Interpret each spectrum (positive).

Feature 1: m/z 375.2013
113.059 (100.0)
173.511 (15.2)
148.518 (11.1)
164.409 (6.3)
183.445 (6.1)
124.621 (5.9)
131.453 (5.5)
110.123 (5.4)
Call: Ion formula probably C18H31O8+. A better scan would help confirm this. It comes off at 13.6 min.
Possible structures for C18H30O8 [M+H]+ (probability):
C=C(C)C(=O)OCCOCCOCCOCCOCCOC(=O)C(=C)C 0.07
CC(O)COCC(COCC(C)C=CC(=O)O)OCC(C)C=CC(=O)O 0.04
other 0.89

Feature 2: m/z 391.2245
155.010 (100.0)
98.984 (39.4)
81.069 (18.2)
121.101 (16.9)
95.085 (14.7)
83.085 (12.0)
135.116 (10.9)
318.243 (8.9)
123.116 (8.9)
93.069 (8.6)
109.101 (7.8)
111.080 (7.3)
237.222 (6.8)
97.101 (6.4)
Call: Assigned ions: 155.010 C3H8O5P+, 121.101 C9H13+, 98.984 H4O4P+, 81.069 C6H9+. Ion formula probably C19H36O6P+. It comes off at 13.6 min.

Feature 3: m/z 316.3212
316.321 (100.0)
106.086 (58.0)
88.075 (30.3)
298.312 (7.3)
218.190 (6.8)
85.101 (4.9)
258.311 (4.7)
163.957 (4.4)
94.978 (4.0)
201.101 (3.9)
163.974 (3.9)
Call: Ion formula C19H42NO2+; adduct and structure open. A better scan would help confirm this. It comes off at 13.7 min.

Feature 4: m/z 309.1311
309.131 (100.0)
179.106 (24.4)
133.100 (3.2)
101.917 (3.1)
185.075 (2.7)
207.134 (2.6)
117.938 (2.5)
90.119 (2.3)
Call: [M+Na]+ of C14H22O6; best candidate, uncertain: C=C(C)C(=O)OCCOCCOCCOC(=O)C(=C)C. Another ion of the same compound would help confirm this. It comes off at 13.8 min.

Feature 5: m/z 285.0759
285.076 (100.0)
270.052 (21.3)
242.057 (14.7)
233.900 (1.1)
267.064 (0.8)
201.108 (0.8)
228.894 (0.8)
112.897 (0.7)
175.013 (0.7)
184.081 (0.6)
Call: [M+H]+ of C16H12O5; a weak lead is Acacetin, COc1ccc(-c2cc(=O)c3c(O)cc(O)cc3o2)cc1 or something close to it. It comes off at 13.9 min.
Possible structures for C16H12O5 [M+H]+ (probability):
Acacetin, COc1ccc(-c2cc(=O)c3c(O)cc(O)cc3o2)cc1 0.21
Genkwanin, COc1cc(O)c2c(=O)cc(-c3ccc(O)cc3)oc2c1 0.08
other 0.71

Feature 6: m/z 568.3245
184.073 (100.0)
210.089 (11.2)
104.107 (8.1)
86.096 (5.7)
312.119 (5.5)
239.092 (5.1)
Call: Assigned ions: 210.089 C7H17NO4P+, 184.073 C5H15NO4P+, 104.107 C5H14NO+. Tentatively the lipid PC 18:1;O2 (C26H50NO10P, [M+H]+). It comes off at 14.0 min.

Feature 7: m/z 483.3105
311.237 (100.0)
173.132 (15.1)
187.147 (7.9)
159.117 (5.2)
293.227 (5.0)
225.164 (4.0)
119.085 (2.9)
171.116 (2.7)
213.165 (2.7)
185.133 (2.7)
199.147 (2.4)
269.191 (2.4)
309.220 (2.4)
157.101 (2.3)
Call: Peaks explained: 187.147 C14H19+, 173.132 C13H17+, 159.117 C12H15+. Ion formula C30H43O5+; adduct and structure open. It comes off at 14.1 min.

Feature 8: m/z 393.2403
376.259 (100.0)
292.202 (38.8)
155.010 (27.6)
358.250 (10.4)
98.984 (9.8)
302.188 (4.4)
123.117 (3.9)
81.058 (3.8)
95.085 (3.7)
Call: Fragment formulas: 155.010 C3H8O5P+, 98.984 H4O4P+. Ion formula probably C19H38O6P+. Some main peaks are unassigned, so the spectrum may be mixed. It comes off at 14.1 min.

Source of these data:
Source: Sorghum bicolor
MS platform: Orbitrap Fusion
Sample: method: HSS T3 reversed-phase LC, positive ESI, Orbitrap Fusion; material: root; strain: accession PI29
Project: Sorghum Root Metabolomics
Keywords: Sorghum, root, plant
